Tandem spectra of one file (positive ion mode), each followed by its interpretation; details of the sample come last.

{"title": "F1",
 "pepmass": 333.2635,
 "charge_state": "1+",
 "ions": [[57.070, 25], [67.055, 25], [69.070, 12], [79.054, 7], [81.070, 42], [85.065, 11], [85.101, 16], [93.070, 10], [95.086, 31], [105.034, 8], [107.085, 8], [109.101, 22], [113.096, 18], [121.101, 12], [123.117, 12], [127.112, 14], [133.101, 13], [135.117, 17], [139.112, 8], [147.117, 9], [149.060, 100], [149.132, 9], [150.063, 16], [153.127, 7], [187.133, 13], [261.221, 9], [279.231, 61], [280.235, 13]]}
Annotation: Composition C18H37O5+; not identified further. Likely class: Fatty Acyls. Eluted at 3.4 min.
Assigned peaks: 57.070 C4H9+; 67.055 C5H7+; 69.070 C5H9+; 79.054 C6H7+; 81.070 C6H9+; 85.065 C5H9O+; 85.101 C6H13+; 93.070 C7H9+; 95.086 C7H11+; 105.034 C7H5O+; 107.085 C8H11+; 109.101 C8H13+; 113.096 C7H13O+; 121.101 C9H13+; 123.117 C9H15+; 127.112 C8H15O+; 133.101 C10H13+; 135.117 C10H15+; 139.112 C9H15O+; 147.117 C11H15+; 149.132 C11H17+; 153.127 C10H17O+; 187.133 C10H19O3+; 261.221 C18H29O+ loss of H8O4; 279.231 C18H31O2+ loss of 3 H2O

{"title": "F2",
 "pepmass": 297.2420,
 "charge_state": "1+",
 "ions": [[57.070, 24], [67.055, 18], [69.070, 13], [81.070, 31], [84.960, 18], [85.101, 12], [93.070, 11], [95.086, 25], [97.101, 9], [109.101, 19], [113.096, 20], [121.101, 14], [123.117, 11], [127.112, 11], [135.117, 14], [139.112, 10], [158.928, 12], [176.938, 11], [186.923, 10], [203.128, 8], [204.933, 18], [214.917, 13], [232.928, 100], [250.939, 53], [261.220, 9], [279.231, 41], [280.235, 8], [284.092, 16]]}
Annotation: Composition C18H33O3+; not identified further. Eluted at 3.4 min.
Assigned peaks: 57.070 C4H9+; 67.055 C5H7+; 69.070 C5H9+; 81.070 C6H9+; 85.101 C6H13+; 93.070 C7H9+; 95.086 C7H11+; 97.101 C7H13+; 109.101 C8H13+; 113.096 C7H13O+; 121.101 C9H13+; 123.117 C9H15+; 127.112 C8H15O+; 135.117 C10H15+; 139.112 C9H15O+; 261.220 C18H29O+ loss of 2 H2O; 279.231 C18H31O2+ loss of H2O

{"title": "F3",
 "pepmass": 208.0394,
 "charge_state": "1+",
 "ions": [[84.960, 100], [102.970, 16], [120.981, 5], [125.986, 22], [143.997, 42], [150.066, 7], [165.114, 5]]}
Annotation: Likely calcium adduct ion: CaC7H10N3O2+. Eluted at 3.7 min.

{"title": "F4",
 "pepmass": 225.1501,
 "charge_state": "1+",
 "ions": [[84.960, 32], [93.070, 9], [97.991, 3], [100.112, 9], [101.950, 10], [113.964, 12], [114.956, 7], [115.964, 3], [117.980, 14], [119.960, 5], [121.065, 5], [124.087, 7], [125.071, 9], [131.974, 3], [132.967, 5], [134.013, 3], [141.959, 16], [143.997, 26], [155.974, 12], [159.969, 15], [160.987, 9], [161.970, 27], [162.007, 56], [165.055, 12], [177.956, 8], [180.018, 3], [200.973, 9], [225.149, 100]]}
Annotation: Small ions: 93.070 C7H9+. Eluted at 3.3 min.

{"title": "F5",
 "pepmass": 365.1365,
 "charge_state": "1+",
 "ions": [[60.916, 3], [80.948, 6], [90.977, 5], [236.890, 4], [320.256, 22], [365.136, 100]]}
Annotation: Tentative composition C20H22NaO5+. This ion alone may not settle the call. Eluted at 3.9 min.

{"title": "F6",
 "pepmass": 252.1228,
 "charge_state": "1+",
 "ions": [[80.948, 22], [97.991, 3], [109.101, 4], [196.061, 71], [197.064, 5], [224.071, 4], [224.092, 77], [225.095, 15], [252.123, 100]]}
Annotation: [M+H]+ of C13H17NO4; best candidate, uncertain: CCOC(=O)c1cc(C(=O)OCC)c(C)nc1C. Eluted at 3.5 min.
Structure candidates for C13H17NO4 [M+H]+, most likely first: 0.62 CCOC(=O)c1cc(C(=O)OCC)c(C)nc1C; 0.38 not listed
Assigned peaks: 109.101 C8H13+; 196.061 C9H10NO4+ loss of C4H8; 224.092 C11H14NO4+ loss of C2H4; 252.123 precursor

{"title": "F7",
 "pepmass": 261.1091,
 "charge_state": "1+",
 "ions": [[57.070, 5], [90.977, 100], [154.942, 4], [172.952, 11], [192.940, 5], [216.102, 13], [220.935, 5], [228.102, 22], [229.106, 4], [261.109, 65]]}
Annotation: Composition C13H18NaO4+; not identified further. This ion alone may not settle the call. Some main peaks are unassigned, so the spectrum may be mixed. Eluted at 3.4 min.

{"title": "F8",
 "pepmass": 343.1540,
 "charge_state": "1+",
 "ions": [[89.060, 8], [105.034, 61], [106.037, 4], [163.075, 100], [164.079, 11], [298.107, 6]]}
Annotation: [M+H]+ of C20H22O5; best candidate, uncertain: Di(propylene glycol) dibenzoate, CC(COCC(C)OC(=O)c1ccccc1)OC(=O)c1ccccc1. Eluted at 3.4 min.
Structure candidates for C20H22O5 [M+H]+, most likely first: 0.61 Di(propylene glycol) dibenzoate, CC(COCC(C)OC(=O)c1ccccc1)OC(=O)c1ccccc1; 0.11 2-(2-benzoyloxypropoxy)propyl benzoate, CC(COC(=O)c1ccccc1)OCC(C)OC(=O)c1ccccc1; 0.10 3-(3-benzoyloxypropoxy)propyl benzoate, O=C(OCCCOCCCOC(=O)c1ccccc1)c1ccccc1; 0.09 2-(1-benzoyloxypropan-2-yloxy)propyl benzoate, CC(COC(=O)c1ccccc1)OC(C)COC(=O)c1ccccc1; 0.09 not listed
Assigned peaks: 105.034 C7H5O+; 163.075 C10H11O2+

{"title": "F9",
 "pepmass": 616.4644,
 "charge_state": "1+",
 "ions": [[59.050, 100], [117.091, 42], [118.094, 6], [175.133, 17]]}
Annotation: [M+NH4]+ of C30H62O11, probably PPG (10), CC(O)COC(C)COC(C)COC(C)COC(C)COC(C)COC(C)COC(C)COC(C)COC(C)CO. Likely class: Organooxygen compounds. Eluted at 3.5 min.
Structure candidates for C30H62O11 [M+NH4]+, most likely first: 0.81 PPG (10), CC(O)COC(C)COC(C)COC(C)COC(C)COC(C)COC(C)COC(C)COC(C)COC(C)CO; 0.06 CC(O)COC(C)COC(C)COC(C)COC(C)COCC(C)OCC(C)OCC(C)OCC(C)OCC(C)O; 0.13 not listed
Assigned peaks: 59.050 C3H7O+; 117.091 C6H13O2+; 175.133 C9H19O3+

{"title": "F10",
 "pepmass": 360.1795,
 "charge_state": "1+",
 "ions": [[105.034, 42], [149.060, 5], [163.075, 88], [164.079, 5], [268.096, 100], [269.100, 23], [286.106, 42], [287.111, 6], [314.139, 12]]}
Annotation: Tentative composition C20H26NO5+. Eluted at 3.7 min.
Assigned peaks: 105.034 C7H5O+; 149.060 C9H9O2+; 163.075 C10H11O2+; 286.106 C16H16NO4+ loss of C4H10O; 314.139 C18H20NO4+ loss of C2H6O

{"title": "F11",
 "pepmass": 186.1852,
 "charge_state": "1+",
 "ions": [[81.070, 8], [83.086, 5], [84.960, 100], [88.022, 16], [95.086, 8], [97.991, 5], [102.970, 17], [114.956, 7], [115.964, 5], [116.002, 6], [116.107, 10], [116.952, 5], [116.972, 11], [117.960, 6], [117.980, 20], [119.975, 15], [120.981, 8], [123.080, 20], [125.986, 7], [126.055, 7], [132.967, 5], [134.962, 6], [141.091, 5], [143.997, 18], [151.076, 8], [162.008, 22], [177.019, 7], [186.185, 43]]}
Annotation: Tentative composition C11H24NO+. Some main peaks are unassigned, so the spectrum may be mixed. Eluted at 3.8 min.

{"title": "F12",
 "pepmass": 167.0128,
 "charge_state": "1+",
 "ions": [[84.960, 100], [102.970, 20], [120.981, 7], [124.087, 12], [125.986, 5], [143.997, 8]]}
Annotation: Likely inorganic or metal-containing ion. Eluted at 3.6 min.

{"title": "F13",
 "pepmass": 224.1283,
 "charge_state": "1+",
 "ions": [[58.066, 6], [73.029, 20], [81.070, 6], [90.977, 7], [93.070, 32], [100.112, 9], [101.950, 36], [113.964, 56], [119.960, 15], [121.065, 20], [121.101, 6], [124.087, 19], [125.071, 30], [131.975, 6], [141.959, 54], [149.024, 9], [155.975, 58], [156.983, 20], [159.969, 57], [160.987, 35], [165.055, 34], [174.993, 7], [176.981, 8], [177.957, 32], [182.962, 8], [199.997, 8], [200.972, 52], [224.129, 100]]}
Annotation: Tentative composition C12H18NO3+. This scan alone may not settle the call. Some main peaks are unassigned, so the spectrum may be mixed. Eluted at 3.3 min.

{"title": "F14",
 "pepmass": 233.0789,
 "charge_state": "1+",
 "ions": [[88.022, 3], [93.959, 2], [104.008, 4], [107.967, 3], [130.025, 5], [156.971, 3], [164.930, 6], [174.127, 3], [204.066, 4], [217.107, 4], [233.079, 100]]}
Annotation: Tentative composition C11H14NaO4+. This scan alone may not settle the call. Eluted at 3.9 min.

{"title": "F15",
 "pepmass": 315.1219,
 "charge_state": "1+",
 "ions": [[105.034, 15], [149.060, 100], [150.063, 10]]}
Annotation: [M+H]+ of C18H18O5, probably Diethylene glycol dibenzoate, O=C(OCCOCCOC(=O)c1ccccc1)c1ccccc1. Eluted at 3.3 min.
Structure candidates for C18H18O5 [M+H]+, most likely first: 0.84 Diethylene glycol dibenzoate, O=C(OCCOCCOC(=O)c1ccccc1)c1ccccc1; 0.16 not listed
Assigned peaks: 105.034 C7H5O+ benzoyl; 149.060 C9H9O2+ (*CCOC(=O)c1ccccc1)

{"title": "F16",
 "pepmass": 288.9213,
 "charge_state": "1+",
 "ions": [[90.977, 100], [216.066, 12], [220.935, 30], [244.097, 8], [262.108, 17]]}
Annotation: Likely inorganic or metal-containing ion. This scan alone may not settle the call. Eluted at 3.3 min.

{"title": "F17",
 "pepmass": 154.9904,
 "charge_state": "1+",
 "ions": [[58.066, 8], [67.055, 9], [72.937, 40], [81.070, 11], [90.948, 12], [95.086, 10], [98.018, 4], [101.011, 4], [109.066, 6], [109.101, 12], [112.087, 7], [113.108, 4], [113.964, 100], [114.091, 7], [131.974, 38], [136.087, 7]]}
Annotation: Likely iron adduct ion: FeC4H7N2O+. Eluted at 3.8 min.

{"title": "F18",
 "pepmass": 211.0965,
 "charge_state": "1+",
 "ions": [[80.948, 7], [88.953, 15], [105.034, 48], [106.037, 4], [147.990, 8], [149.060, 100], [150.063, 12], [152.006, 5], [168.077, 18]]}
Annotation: [M+H]+ of C11H14O4, probably 2-(2-Hydroxyethoxy)ethyl benzoate, O=C(OCCOCCO)c1ccccc1. Likely class: Benzene and substituted derivatives. Eluted at 3.3 min.
Structure candidates for C11H14O4 [M+H]+, most likely first: 0.73 2-(2-Hydroxyethoxy)ethyl benzoate, O=C(OCCOCCO)c1ccccc1; 0.27 not listed
Assigned peaks: 105.034 C7H5O+ benzoyl; 149.060 C9H9O2+ (*CCOC(=O)c1ccccc1)

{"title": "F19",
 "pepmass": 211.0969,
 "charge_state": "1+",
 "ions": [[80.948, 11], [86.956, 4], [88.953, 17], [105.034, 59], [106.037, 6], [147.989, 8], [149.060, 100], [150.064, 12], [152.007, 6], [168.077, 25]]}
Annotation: [M+H]+ of C11H14O4, probably 2-(2-Hydroxyethoxy)ethyl benzoate, O=C(OCCOCCO)c1ccccc1. Eluted at 3.8 min.
Structure candidates for C11H14O4 [M+H]+, most likely first: 0.73 2-(2-Hydroxyethoxy)ethyl benzoate, O=C(OCCOCCO)c1ccccc1; 0.27 not listed
Assigned peaks: 105.034 C7H5O+ benzoyl; 149.060 C9H9O2+ (*CCOC(=O)c1ccccc1)

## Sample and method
Source: Homo sapiens
MS platform: Q Exactive
Study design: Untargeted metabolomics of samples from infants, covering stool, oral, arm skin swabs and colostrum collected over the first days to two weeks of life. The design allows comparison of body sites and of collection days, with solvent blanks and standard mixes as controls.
Sample: extract: ethanol-water (9:1); method: C18 reverse phase, positive ESI, Q Exactive
Tags: SEED, untargeted metabolomics, fecal
Accession: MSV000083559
